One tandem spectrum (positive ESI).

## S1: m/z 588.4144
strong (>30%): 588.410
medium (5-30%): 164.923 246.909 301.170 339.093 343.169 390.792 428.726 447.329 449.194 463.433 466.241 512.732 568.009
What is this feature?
Tentative composition C30H55N5NaO5+. Another ion of the same compound would help confirm this. RT = 5.9 min

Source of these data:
Species: Homo sapiens
Mass spectrometer: impact
Time: day 24
Extract: ethanol-water (9:1)
Method: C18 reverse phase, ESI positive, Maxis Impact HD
Material: feces
Clinical group: healthy
Data set: Malawi Legume Study
Keywords: Stool, metabolomics
